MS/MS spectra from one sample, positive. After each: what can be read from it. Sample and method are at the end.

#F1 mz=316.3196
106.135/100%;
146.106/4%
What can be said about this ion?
Best ion formula, uncertain: C19H42NO2+. This scan alone may not settle the call. Much of the strong signal is not assigned to this ion. It comes off at 11.3 min.

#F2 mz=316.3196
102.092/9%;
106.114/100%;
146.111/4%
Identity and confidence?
Best ion formula, uncertain: C19H42NO2+. This scan alone may not settle the call. Much of the strong signal is not assigned to this ion. It comes off at 11.3 min.

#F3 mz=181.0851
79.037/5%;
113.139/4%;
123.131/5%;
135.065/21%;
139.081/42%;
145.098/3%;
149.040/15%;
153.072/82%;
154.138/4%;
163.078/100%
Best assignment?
Best ion formula, uncertain: C10H13O3+. This scan alone may not settle the call. Much of the strong signal is not assigned to this ion. It comes off at 11.3 min.

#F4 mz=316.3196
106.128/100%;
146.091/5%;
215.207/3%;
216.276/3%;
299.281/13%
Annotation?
Best ion formula, uncertain: C19H42NO2+. This scan alone may not settle the call. Much of the strong signal is not assigned to this ion. It comes off at 11.3 min.

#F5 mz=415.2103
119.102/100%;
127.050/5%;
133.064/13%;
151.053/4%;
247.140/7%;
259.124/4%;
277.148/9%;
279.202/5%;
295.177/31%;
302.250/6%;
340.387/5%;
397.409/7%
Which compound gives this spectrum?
Best ion formula, uncertain: C24H31O6+. This scan alone may not settle the call. Much of the strong signal is not assigned to this ion. It comes off at 11.3 min.

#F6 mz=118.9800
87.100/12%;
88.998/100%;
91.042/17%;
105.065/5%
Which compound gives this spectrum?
Reads as inorganic or metal-containing ion. This scan alone may not settle the call. (p = 0.78). It comes off at 11.3 min.

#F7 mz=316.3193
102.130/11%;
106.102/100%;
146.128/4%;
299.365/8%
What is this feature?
Best ion formula, uncertain: C19H42NO2+. This scan alone may not settle the call. Much of the strong signal is not assigned to this ion. It comes off at 11.2 min.

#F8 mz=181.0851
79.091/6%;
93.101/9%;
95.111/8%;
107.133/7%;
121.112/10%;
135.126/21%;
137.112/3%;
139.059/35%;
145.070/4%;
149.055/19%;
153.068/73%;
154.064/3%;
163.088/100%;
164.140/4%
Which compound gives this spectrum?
Best ion formula, uncertain: C10H13O3+. This scan alone may not settle the call. Much of the strong signal is not assigned to this ion. It comes off at 11.4 min.

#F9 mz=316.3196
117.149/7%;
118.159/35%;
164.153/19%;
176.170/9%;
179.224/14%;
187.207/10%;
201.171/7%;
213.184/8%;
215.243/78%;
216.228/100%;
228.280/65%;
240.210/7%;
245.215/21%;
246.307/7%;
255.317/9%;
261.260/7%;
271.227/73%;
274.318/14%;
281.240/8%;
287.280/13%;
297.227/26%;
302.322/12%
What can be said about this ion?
Best ion formula, uncertain: C19H42NO2+. This scan alone may not settle the call. Much of the strong signal is not assigned to this ion. It comes off at 11.3 min.

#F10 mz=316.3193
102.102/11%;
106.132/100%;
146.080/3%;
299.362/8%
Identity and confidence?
Best ion formula, uncertain: C19H42NO2+. This scan alone may not settle the call. Much of the strong signal is not assigned to this ion. It comes off at 11.3 min.

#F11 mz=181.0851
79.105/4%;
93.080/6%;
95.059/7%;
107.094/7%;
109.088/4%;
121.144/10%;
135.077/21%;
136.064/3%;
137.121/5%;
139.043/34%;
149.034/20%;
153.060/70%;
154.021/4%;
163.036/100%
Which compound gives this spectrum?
Best ion formula, uncertain: C10H13O3+. This scan alone may not settle the call. Much of the strong signal is not assigned to this ion. It comes off at 11.3 min.

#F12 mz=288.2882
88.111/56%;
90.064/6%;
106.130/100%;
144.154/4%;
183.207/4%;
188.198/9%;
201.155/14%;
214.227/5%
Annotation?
Best ion formula, uncertain: C17H38NO2+. This scan alone may not settle the call. It comes off at 11.2 min.

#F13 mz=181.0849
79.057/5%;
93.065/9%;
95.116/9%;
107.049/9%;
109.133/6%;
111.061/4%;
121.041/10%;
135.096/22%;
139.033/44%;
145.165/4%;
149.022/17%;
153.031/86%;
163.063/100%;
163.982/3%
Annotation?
Best ion formula, uncertain: C10H13O3+. This scan alone may not settle the call. Much of the strong signal is not assigned to this ion. It comes off at 11.3 min.

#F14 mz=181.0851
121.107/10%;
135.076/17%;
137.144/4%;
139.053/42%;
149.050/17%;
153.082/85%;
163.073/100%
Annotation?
Best ion formula, uncertain: C10H13O3+. This scan alone may not settle the call. Much of the strong signal is not assigned to this ion. It comes off at 11.3 min.

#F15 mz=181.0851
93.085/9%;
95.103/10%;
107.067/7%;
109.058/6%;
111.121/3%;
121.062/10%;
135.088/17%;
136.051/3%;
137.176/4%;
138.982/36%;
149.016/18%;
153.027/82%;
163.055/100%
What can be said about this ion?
Best ion formula, uncertain: C10H13O3+. This scan alone may not settle the call. Much of the strong signal is not assigned to this ion. It comes off at 11.3 min.

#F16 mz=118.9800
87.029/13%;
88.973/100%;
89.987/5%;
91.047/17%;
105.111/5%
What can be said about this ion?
Reads as inorganic or metal-containing ion. This scan alone may not settle the call. (p = 0.78). It comes off at 11.3 min.

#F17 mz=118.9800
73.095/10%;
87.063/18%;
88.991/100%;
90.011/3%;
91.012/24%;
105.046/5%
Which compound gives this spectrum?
Reads as inorganic or metal-containing ion. This scan alone may not settle the call. (p = 0.78). It comes off at 11.3 min.

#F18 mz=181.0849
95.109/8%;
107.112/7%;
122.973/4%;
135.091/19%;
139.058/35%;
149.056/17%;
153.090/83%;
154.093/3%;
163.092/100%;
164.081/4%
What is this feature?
Best ion formula, uncertain: C10H13O3+. This scan alone may not settle the call. Much of the strong signal is not assigned to this ion. It comes off at 11.3 min.

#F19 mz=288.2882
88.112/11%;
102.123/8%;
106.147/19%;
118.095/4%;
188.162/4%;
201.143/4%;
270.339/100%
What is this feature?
Best ion formula, uncertain: C17H38NO2+. This scan alone may not settle the call. Much of the strong signal is not assigned to this ion. It comes off at 11.3 min.

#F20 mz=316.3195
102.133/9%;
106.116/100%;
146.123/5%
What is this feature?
Best ion formula, uncertain: C19H42NO2+. This scan alone may not settle the call. Much of the strong signal is not assigned to this ion. It comes off at 11.3 min.

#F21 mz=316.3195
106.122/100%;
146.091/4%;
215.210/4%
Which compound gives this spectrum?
Best ion formula, uncertain: C19H42NO2+. This scan alone may not settle the call. Much of the strong signal is not assigned to this ion. It comes off at 11.3 min.

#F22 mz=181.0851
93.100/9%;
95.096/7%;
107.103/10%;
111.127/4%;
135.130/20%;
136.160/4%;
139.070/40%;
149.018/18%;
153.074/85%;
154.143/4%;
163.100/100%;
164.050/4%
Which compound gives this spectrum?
Best ion formula, uncertain: C10H13O3+. This scan alone may not settle the call. Much of the strong signal is not assigned to this ion. It comes off at 11.3 min.

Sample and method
Acquired on: LTQ Orbitrap Velos (Thermo Scientific)
Sample metadata: run type: pooled QC
Study: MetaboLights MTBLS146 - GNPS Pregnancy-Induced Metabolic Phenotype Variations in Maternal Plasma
